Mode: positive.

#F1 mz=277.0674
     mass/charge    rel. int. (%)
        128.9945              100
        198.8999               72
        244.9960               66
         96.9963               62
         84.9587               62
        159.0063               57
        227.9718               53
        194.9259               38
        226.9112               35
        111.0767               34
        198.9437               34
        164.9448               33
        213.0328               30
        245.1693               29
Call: Composition C12H14NaO6+; not identified further. Another ion of the same compound would help confirm this. Much of the strong signal is not assigned to this ion. Observed at 541 s.

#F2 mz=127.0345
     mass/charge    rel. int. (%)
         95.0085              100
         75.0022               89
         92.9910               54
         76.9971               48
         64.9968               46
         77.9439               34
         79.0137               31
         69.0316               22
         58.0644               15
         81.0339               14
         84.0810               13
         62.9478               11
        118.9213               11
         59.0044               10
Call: Probably not a sample metabolite as such: magnesium adduct ion, MgC3H7N2O2+. A better scan would help confirm this. (p = 0.66). Observed at 543 s.

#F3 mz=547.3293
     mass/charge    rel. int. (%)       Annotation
         89.0595              100        C4H9O2+
        133.0853               58       C6H13O3+
        177.1121               12       C8H17O4+
         87.0436                4        C4H7O2+
Call: [M+H]+ of C24H50O13; probably dodecaethylene glycol, OCCOCCOCCOCCOCCOCCOCCOCCOCCOCCOCCOCCO or a near isomer. Class: Organooxygen compounds. (p = 0.82). Observed at 543 s.
Structure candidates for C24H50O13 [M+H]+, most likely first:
dodecaethylene glycol, OCCOCCOCCOCCOCCOCCOCCOCCOCCOCCOCCOCCO, p=46%
other, p=54%

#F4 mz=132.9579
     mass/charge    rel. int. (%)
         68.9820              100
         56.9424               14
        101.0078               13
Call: Likely inorganic or metal-containing ion. (p = 0.80). Observed at 545 s.

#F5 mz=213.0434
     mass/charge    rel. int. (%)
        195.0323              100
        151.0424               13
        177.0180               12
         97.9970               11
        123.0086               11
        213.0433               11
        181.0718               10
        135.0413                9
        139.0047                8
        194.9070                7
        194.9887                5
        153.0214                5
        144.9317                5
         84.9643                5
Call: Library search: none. Formula candidates: C7H9N4O2S+ (47% of fragment height). Losses from the precursor: H2O to 195.0323. Observed at 545 s.

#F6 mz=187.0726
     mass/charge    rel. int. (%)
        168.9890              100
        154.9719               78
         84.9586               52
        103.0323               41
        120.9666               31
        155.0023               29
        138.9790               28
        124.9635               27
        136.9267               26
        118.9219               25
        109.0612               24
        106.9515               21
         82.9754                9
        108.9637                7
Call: Tentative composition C10H12NaO2+. Another ion of the same compound would help confirm this. Much of the strong signal is not assigned to this ion. Observed at 546 s.

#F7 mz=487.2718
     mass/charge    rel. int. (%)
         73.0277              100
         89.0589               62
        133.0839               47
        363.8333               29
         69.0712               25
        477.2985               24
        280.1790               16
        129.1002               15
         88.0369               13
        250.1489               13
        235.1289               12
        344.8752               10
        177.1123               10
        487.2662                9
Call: Tentative composition C21H43O12+. Observed at 548 s.

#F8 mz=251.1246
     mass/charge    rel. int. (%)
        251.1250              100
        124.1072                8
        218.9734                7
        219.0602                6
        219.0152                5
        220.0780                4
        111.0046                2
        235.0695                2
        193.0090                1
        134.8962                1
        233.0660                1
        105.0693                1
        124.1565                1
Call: Tentative composition C12H20NaO4+. A better scan would help confirm this. Observed at 548 s.

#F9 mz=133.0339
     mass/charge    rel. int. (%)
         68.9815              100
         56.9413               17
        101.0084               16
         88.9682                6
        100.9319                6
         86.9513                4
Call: Probably not a sample metabolite as such: magnesium adduct ion, MgC3H9O4+. (p = 0.74). Observed at 553 s.

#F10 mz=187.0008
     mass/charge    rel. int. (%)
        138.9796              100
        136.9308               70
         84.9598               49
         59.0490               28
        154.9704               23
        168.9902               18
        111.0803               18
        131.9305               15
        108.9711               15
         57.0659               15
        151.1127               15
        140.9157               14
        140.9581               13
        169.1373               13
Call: Tentative composition C5H4ClN4O2+. A better scan would help confirm this. Much of the strong signal is not assigned to this ion. Observed at 555 s.

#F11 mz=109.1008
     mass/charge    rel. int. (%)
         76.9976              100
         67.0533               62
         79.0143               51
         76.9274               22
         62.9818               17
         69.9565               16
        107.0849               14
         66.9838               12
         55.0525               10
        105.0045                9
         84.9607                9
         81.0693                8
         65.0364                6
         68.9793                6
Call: Composition C8H13+; not identified further. A better scan would help confirm this. Much of the strong signal is not assigned to this ion. Observed at 555 s.

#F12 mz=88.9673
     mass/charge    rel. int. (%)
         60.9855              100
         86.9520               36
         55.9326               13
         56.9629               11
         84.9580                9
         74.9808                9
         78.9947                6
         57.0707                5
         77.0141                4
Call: Likely inorganic or metal-containing ion. (p = 0.80). Observed at 557 s.

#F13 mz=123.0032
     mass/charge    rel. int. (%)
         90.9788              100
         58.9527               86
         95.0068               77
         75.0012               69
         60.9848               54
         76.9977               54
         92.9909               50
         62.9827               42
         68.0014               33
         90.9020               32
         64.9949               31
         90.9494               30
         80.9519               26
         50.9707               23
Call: Likely inorganic or metal-containing ion. A better scan would help confirm this. (p = 0.71). Observed at 557 s.

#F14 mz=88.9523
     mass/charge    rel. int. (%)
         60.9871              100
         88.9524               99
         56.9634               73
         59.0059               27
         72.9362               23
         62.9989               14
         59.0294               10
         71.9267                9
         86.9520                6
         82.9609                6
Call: Likely inorganic or metal-containing ion. (p = 0.80). Observed at 559 s.

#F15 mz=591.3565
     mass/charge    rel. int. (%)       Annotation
         89.0591              100        C4H9O2+
        133.0858               81       C6H13O3+
         87.0424               17
        177.1107               10       C8H17O4+
         91.0731               10
         83.0471                9
        132.0902                8
        203.1039                7
        135.0990                7
         73.0264                6
        427.9341                5
        131.0694                5       C6H11O3+
        547.3260                5 C24H51O13+ loss of C2H4O
         81.0325                4         C5H5O+
Call: [M+H]+ of C26H54O14; best candidate, uncertain: HO-PEG13-OH, OCCOCCOCCOCCOCCOCCOCCOCCOCCOCCOCCOCCOCCO. Class: Organooxygen compounds. (p = 0.57). Observed at 561 s.
Structure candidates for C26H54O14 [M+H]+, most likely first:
HO-PEG13-OH, OCCOCCOCCOCCOCCOCCOCCOCCOCCOCCOCCOCCOCCO, p=57%
other, p=43%

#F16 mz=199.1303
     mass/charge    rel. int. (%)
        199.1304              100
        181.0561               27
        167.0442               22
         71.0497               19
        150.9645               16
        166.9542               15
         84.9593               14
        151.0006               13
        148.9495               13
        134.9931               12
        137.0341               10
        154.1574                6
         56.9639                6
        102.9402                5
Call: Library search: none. Formula: undetermined. Observed at 563 s.

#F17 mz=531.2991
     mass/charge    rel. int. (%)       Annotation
         73.0275              100        C3H5O2+
         89.0590               83        C4H9O2+
        133.0841               46
         90.0600               10
        205.1076               10       C9H17O5+
         87.0451                9
        177.1102                8       C8H17O4+
        462.6893                8
        185.0923                7
         77.0344                6
        495.2607                6
        361.2006                6
        494.8439                6
        239.1481                6      C10H23O6+
Call: Tentative composition C23H47O13+. Another ion of the same compound would help confirm this. (p = 0.82). Observed at 564 s.

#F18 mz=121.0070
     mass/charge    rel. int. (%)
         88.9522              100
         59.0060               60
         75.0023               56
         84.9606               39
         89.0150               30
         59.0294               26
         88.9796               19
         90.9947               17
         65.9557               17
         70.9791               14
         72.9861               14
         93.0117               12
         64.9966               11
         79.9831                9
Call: Likely inorganic or metal-containing ion. A better scan would help confirm this. (p = 0.78). Observed at 567 s.

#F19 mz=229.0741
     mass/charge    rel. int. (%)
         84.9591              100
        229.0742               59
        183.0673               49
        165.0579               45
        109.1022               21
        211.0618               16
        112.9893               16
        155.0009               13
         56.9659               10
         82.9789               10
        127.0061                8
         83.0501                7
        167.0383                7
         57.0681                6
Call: Probably not a sample metabolite as such: calcium adduct ion, CaC9H17O4+. (p = 0.60). Observed at 568 s.

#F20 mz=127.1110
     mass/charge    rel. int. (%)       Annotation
         69.0696              100 C5H9+ loss of C3H6O
        109.1008               78 C8H13+ loss of H2O
         57.0688               69 C4H9+ loss of C4H6O
         67.0541               66 C5H7+ loss of C3H8O
         55.0548               32 C4H7+ loss of C4H8O
         81.0698               31 C6H9+ loss of C2H6O
         79.0121               25
         95.0099               22
         92.9924               17
        109.0244               16
         76.9954               14
         93.0089               10
         64.9987                9
         83.0850                7 C6H11+ loss of C2H4O
Call: Ion C8H15O+, likely [M+H]+ of C8H14O; structure open. Class: Organooxygen compounds. (p = 0.80). Observed at 568 s.
Structure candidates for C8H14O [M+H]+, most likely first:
sulcatone, CC(=O)CCC=C(C)C, p=19%
5-Octen-2-one, CCC=CCCC(C)=O, p=7%
3,3-dimethylcyclohexan-1-one, CC1(C)CCCC(=O)C1, p=4%
5-Methyl-5-hepten-2-one, CC=C(C)CCC(C)=O, p=3%
other, p=67%

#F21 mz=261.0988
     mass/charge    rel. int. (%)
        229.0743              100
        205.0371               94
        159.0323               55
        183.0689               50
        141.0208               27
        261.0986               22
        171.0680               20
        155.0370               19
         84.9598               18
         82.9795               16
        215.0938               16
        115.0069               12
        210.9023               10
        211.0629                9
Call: Probably not a sample metabolite as such: calcium adduct ion, CaC10H21O5+. A better scan would help confirm this. (p = 0.69). Observed at 571 s.

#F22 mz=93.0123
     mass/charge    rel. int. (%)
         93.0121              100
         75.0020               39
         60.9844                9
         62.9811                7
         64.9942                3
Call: Ion CH5N2OS+, likely [M+H]+ of CH4N2OS; structure open. (p = 0.82). Observed at 572 s.
Structure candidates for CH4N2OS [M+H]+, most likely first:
hydroxythiourea, NC(=S)NO, p=11%
diazenyl-methyl-oxidosulfanium, C[S+]([O-])N=N, p=7%
hydroxy (1E)-N-aminomethanimidothioate, NN=CSO, p=4%
hydroxy carbamimidothioate, N=C(N)SO, p=3%
methoxysulfanyldiazene, COSN=N, p=3%
other, p=72%

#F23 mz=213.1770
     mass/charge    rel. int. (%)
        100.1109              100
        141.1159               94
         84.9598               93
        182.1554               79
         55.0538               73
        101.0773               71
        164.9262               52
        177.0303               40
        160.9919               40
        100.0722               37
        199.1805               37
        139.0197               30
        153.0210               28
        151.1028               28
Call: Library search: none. Formula: undetermined. Observed at 576 s.

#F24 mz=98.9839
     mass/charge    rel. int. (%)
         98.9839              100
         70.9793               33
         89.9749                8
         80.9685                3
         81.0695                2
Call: Likely inorganic or metal-containing ion. A better scan would help confirm this. (p = 0.70). Observed at 577 s.

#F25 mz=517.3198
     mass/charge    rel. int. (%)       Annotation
         59.0490              100         C3H7O+
        103.0749               62       C5H11O2+
         89.0592               47        C4H9O2+
        133.0846               36       C6H13O3+
        147.0993               24
        177.1123               12       C8H17O4+
        497.3063               11
         87.0419                9
         73.0624                7
        517.3143                5 C23H49O12+ (precursor)
        444.2725                5
        175.0985                4
        179.1227                4
Call: [M+H]+ of C23H48O12; best candidate, uncertain: COCCOCCOCCOCCOCCOCCOCCOCCOCCOCCOCCO. Class: Organooxygen compounds. (p = 0.63). Observed at 579 s.
Structure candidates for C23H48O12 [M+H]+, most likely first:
COCCOCCOCCOCCOCCOCCOCCOCCOCCOCCOCCO, p=63%
other, p=37%

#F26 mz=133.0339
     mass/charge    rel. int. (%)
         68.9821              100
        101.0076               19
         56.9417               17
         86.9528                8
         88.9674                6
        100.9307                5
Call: Probably not a sample metabolite as such: magnesium adduct ion, MgC3H9O4+. (p = 0.74). Observed at 584 s.

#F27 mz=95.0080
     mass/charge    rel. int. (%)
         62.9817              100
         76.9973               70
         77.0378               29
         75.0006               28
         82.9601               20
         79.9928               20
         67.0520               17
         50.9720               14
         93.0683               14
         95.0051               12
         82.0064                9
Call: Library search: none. Formula: undetermined. Losses from the precursor: H2O to 76.9973, HF to 75.0006, CH4O to 62.9817. Observed at 585 s.

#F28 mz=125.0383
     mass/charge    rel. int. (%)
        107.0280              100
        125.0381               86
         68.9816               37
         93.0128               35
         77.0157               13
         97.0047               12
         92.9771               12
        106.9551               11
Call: Probably not a sample metabolite as such: aluminium adduct ion, AlC2H10O4+. (p = 0.79). Observed at 588 s.

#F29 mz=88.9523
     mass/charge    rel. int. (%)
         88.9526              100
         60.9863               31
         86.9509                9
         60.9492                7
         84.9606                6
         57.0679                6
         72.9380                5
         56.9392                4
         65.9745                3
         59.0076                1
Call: Likely inorganic or metal-containing ion. (p = 0.80). Observed at 591 s.

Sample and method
Organism or sample type: Mus musculus
MS platform: 6545 Q-TOF LC/MS
Sample metadata: material: bronchoalveolar lavage fluid; latitude and longitude as deposited: 40.00 N, 83.02 W; extract: chloroform-methanol-water (1:3:1); health: healthy; treatment: no ARDS, untreated
Title: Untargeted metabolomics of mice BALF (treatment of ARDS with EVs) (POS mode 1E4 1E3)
